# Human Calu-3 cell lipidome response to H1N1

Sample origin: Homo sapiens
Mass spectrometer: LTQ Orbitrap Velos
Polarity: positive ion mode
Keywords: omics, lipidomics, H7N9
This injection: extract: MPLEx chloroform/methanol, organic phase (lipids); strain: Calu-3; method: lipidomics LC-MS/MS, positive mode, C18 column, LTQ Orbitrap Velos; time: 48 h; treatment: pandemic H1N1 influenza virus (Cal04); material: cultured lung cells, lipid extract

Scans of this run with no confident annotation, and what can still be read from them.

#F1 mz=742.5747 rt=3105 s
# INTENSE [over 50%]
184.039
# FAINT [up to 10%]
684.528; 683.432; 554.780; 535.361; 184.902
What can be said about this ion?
Likely the lipid PC O-34:3 (C42H80NO7P, [M+H]+).
Peak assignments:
m/z 184.039 C11H6NO2+

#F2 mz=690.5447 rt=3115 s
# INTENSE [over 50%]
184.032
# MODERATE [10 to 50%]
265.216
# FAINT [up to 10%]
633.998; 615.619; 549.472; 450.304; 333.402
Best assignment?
Tentative composition C38H77NO7P+. A better scan would help confirm this.
Peak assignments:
m/z 265.216 C17H29O2+

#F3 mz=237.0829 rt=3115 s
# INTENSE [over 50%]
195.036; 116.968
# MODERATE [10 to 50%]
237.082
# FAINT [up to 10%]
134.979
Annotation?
Probably not a sample metabolite as such: calcium adduct ion, CaC8H21O3S+.

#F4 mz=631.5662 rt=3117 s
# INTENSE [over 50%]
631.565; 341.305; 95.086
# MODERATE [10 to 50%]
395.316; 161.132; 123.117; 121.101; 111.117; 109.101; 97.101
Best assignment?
Ion C41H75O4+, likely [M+H-H2O]+ of C41H76O5; structure open. Class: Glycerolipids.
Peak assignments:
m/z 95.086 C7H11+
m/z 97.101 C7H13+
m/z 109.101 C8H13+
m/z 111.117 C8H15+
m/z 121.101 C9H13+
m/z 123.117 C9H15+
m/z 161.132 C12H17+
m/z 341.305 C21H41O3+
m/z 395.316 C24H43O4+
m/z 631.565 precursor

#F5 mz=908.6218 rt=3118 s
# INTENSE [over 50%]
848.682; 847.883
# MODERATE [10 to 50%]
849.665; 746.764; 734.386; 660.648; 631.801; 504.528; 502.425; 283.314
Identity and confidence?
Tentative composition C47H91NO13P+. This ion alone may not settle the call. Some main peaks are unassigned, so the spectrum may be mixed.

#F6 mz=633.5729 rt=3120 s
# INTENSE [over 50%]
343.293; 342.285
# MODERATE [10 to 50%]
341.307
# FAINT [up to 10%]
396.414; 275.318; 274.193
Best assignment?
Ion formula C41H75O4+; adduct and structure open. What was isolated is the M+2 isotope of that ion.

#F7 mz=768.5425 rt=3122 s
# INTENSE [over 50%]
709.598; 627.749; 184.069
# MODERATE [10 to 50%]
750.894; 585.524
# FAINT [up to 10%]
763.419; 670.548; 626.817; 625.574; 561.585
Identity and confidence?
Tentative composition C43H77NO8P+. What was isolated is the M+2 isotope of that ion.

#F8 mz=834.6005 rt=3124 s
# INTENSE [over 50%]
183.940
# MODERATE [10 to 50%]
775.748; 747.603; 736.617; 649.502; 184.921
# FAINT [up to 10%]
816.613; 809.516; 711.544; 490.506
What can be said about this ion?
Tentative composition C48H85NO8P+.
Peak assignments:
m/z 736.617 C45H85O5P+•
m/z 747.603 C46H84O5P+ (C2HNO3 lost)

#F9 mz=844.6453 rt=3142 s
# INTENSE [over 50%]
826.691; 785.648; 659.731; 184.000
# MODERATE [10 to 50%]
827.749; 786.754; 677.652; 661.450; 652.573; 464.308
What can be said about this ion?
Tentative composition C47H91NO9P+. A better scan would help confirm this.

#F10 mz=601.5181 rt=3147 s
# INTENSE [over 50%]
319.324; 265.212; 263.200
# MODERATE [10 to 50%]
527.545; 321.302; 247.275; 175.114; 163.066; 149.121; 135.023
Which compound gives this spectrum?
Tentative composition C39H69O4+. A better scan would help confirm this.

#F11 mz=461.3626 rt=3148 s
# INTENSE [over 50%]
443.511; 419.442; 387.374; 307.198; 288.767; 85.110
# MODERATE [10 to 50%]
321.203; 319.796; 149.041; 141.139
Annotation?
Tentative composition C29H49O4+. A better scan would help confirm this.

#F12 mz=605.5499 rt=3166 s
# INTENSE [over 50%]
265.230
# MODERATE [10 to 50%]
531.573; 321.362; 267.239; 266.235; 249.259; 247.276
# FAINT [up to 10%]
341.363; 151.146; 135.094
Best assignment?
Ion formula C39H73O4+; adduct and structure open. A better scan would help confirm this.

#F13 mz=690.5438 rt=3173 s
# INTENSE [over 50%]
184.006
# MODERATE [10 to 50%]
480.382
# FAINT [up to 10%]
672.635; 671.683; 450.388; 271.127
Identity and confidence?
Tentative composition C38H77NO7P+. A better scan would help confirm this.

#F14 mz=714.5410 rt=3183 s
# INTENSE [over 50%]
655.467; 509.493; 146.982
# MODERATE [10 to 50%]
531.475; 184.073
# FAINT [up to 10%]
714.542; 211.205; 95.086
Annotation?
Likely the lipid PC O-30:0 (C38H78NO7P, [M+Na]+).
Peak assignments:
m/z 146.982 C2H5NaO4P+
m/z 211.205 C14H27O+
m/z 509.493 C33H65O3+
m/z 655.467 C35H69NaO7P+ (C3H9N lost)
m/z 714.542 precursor

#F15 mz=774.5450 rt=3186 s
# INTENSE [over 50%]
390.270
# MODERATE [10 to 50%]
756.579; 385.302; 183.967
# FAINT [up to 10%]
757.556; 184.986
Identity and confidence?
Ion formula C45H77NO7P+; adduct and structure open. Class: Glycerophospholipids. A better scan would help confirm this.
